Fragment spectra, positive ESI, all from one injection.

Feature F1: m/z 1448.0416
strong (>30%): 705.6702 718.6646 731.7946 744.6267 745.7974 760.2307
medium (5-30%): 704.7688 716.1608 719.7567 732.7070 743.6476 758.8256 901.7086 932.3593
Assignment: Ion formula probably C82H149N2O14P2+. This ion alone may not settle the call. Much of the strong signal is not assigned to this ion. Elutes at 2561 s.

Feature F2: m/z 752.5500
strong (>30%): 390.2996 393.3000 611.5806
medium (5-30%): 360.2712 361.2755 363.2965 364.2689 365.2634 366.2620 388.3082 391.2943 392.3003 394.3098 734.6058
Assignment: Ion formula probably C43H77NO7P+. The selected precursor is its M+2 isotope peak. Elutes at 2704 s.

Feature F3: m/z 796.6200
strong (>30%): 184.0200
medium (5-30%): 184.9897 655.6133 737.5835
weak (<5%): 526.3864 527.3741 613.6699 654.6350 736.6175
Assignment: Ion formula probably C46H87NO7P+. Much of the strong signal is not assigned to this ion. Elutes at 2829 s.

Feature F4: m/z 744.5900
strong (>30%): 184.0386 [C11H6NO2+] 603.6279
medium (5-30%): 504.4118
weak (<5%): 480.4014
Assignment: Ion formula probably C42H83NO7P+. This scan alone may not settle the call. (p = 0.79). Elutes at 2813 s.

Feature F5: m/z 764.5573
strong (>30%): 378.2764 [C19H41NO4P+] 387.2968
medium (5-30%): 404.3024 623.5877 746.6354
weak (<5%): 184.0554 280.2882 378.9443
Assignment: Tentatively the lipid PC O-36:6 (C44H78NO7P, [M+H]+). (p = 0.69). Elutes at 2789 s.

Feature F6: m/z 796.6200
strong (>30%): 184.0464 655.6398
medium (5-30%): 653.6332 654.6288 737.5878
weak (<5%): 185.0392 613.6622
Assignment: Ion formula probably C46H87NO7P+. Elutes at 2767 s.

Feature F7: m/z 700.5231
strong (>30%): 364.2605 [C18H39NO4P+]
medium (5-30%): 337.3091 [C22H41O2+] 364.9044 390.3055 682.6019
weak (<5%): 362.2795
Assignment: The ion is C39H75NO7P+. This scan alone may not settle the call. (p = 0.94). Elutes at 2604 s.

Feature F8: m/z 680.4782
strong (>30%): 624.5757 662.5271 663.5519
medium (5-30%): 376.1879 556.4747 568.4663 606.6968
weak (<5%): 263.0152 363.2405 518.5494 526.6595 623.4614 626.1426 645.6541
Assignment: Ion formula probably C42H67NO4P+. This ion alone may not settle the call. Much of the strong signal is not assigned to this ion. Elutes at 2875 s.

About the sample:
Source: Homo sapiens
MS platform: LTQ Orbitrap Velos
Study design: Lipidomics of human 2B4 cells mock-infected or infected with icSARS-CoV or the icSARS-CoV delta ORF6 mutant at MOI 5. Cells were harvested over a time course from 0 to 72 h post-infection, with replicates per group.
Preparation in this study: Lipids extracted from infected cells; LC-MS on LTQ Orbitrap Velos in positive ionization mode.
Sample metadata: strain: 2B4; time: 12 h post-infection; dose: MOI 5; treatment: icSARS-CoV delta ORF6 mutant infection; material: cells; method: lipidomics, positive ionization, LTQ Orbitrap Velos
Title: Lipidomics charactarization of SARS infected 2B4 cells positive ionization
Keywords: proteomics
Accession: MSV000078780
